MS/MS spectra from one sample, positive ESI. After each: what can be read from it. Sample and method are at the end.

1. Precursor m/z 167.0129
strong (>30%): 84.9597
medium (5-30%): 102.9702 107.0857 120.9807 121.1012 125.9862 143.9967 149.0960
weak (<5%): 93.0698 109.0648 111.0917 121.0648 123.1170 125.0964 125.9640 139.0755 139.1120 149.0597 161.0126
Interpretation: Likely inorganic or metal-containing ion. (p = 0.80). Retention 2.6 min.

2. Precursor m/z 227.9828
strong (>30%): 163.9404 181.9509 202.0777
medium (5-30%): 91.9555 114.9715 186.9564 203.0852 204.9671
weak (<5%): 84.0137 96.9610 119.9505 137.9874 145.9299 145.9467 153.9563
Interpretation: Likely inorganic or metal-containing ion. (p = 0.80). Retention 2.6 min.

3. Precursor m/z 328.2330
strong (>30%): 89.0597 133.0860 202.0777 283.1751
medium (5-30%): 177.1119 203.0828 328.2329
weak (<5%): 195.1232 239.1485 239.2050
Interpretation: Ion formula probably C14H34NO7+. This spectrum alone may not be enough to confirm it. (p = 0.67). Retention 2.6 min.
Possible structures for C14H30O7 [M+NH4]+ (probability): CCC(CO)(CO)COCCOCCOCCOCCO 26%; other 74%
Peaks: 89.0597 C4H9O2+; 133.0860 C6H13O3+; 177.1119 C8H17O4+; 195.1232 C8H19O5+; 283.1751 C12H27O7+ (loss of C2H7N); 328.2329 C14H34NO7+ (precursor)

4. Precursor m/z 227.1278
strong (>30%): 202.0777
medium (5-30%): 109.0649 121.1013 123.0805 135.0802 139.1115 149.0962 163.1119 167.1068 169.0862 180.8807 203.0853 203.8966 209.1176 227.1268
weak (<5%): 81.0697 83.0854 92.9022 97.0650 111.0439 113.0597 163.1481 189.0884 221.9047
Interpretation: C12H19O4+; most likely C12H18O4 as [M+H]+. No structure assigned. Some main peaks are unassigned, so the spectrum may be mixed. Retention 2.7 min.

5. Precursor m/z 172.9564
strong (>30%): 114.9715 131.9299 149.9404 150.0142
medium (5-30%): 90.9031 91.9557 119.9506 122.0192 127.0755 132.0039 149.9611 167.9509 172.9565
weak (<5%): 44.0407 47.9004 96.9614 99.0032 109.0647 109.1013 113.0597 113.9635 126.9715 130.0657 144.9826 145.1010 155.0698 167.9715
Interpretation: Likely inorganic or metal-containing ion. (p = 0.80). Retention 2.7 min.

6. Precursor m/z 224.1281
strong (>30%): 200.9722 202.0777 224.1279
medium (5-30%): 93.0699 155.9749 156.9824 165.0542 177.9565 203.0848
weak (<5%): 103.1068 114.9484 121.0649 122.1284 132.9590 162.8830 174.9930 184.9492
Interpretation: Ion formula probably C12H18NO3+. This ion alone may not settle the call. Some main peaks are unassigned, so the spectrum may be mixed. Retention 2.7 min.

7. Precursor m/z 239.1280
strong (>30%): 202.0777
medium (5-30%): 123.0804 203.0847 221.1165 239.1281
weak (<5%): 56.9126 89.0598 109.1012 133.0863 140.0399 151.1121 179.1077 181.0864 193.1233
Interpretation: Ion formula probably C13H19O4+. This spectrum alone may not be enough to confirm it. Some main peaks are unassigned, so the spectrum may be mixed. Retention 2.8 min.

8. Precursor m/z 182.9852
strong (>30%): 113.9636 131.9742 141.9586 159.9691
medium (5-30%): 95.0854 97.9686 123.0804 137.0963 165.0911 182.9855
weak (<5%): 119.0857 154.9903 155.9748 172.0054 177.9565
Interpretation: Likely inorganic or metal-containing ion. (p = 0.80). Retention 2.8 min.

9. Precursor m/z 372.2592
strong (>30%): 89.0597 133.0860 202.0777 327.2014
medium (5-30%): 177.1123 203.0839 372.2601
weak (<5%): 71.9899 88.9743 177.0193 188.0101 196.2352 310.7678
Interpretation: Ion formula probably C16H38NO8+. (p = 0.72). Retention 2.9 min.
Possible structures for C16H34O8 [M+NH4]+ (probability): CCOCCOCCOCCOCCOCCOCCOCCO 48%; other 52%
Peaks: 89.0597 C4H9O2+; 133.0860 C6H13O3+; 177.1123 C8H17O4+; 327.2014 C14H31O8+ (loss of C2H7N); 372.2601 C16H38NO8+ (precursor)

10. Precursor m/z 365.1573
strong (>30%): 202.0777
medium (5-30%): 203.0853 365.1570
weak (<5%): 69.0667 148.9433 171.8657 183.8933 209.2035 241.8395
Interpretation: Ion formula C14H30KO8+; adduct and structure open. This ion alone may not settle the call. Some main peaks are unassigned, so the spectrum may be mixed. Retention 2.9 min.

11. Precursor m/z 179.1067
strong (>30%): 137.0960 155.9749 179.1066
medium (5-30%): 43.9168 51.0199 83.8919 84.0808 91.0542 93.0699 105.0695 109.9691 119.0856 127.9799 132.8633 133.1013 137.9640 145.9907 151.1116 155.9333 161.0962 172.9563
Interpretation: Neutral losses: H2O to 161.0962, C2H2O to 137.0960, CH2O2 to 133.1013, C2H4O2 to 119.0856. Fragments with one fitting formula: 151.1116 C10H15O+, 137.0960 C9H13O+, 133.1013 C10H13+, 119.0856 C9H11+, 105.0695 C8H9+, 93.0699 C7H9+, 91.0542 C7H7+, 84.0808 C5H10N+. Often a marker: 91.0542 (benzyl or tropylium); isomers are possible. Retention 3.0 min.

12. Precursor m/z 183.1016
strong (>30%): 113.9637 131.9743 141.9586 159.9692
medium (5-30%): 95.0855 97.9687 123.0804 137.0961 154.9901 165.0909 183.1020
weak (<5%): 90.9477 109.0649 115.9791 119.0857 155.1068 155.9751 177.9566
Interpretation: Ion formula C10H15O3+; adduct and structure open. A better scan would help confirm this. Some main peaks are unassigned, so the spectrum may be mixed. Retention 3.0 min.

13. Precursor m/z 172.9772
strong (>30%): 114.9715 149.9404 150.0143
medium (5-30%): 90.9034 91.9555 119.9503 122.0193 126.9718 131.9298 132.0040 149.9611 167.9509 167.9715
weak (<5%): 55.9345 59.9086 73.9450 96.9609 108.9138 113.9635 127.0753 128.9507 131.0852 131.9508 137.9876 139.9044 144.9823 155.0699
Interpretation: Likely inorganic or metal-containing ion. (p = 0.80). Retention 3.0 min.

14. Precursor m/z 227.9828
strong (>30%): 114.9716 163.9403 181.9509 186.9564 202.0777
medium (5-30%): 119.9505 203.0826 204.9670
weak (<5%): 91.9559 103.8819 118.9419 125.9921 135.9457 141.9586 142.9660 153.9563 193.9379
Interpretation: Likely inorganic or metal-containing ion. (p = 0.80). Retention 3.0 min.

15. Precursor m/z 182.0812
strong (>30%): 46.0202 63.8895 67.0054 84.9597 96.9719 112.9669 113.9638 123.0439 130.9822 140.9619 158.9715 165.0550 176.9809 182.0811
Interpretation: C9H12NO3+; most likely C9H11NO3 as [M+H]+. No structure assigned. Some main peaks are unassigned, so the spectrum may be mixed. Retention 3.0 min.

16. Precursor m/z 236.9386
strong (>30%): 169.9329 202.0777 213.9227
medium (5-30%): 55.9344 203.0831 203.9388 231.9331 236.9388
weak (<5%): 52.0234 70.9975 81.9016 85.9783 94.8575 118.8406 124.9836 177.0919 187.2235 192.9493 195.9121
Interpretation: Likely inorganic or metal-containing ion. (p = 0.80). Retention 3.1 min.

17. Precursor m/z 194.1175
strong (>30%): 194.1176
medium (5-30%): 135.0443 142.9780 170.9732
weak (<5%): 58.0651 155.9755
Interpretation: C11H16NO2+; most likely C11H15NO2 as [M+H]+. No structure assigned. Retention 3.1 min.

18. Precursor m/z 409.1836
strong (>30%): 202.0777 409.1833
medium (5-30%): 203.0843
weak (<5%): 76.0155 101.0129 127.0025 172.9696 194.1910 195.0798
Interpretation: Ion formula probably C16H34KO9+. This ion alone may not settle the call. Retention 3.2 min.

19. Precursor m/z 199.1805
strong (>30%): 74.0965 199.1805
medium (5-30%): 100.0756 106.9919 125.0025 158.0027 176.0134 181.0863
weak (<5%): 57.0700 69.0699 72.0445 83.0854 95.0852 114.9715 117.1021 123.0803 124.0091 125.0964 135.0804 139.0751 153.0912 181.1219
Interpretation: Tentatively 3-cyclohexyl-1,1-diethylurea, CCN(CC)C(=O)NC1CCCCC1 or a related isomer (C11H22N2O, [M+H]+). (p = 0.50). Retention 3.2 min.
Possible structures for C11H22N2O [M+H]+ (probability): 3-cyclohexyl-1,1-diethylurea, CCN(CC)C(=O)NC1CCCCC1 47%; other 53%
Peaks: 74.0965 C4H12N+; 100.0756 C5H10NO+ (loss of C6H13N); 199.1805 C11H23N2O+ (precursor)

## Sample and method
Acquired on: Orbitrap Exploris 480
Run details: run type: blank; method: Pos mode, MS2, Orbitrap Exploris 480, C18
Study: DOM Interlab Ring Trial LCMS - Lab 26
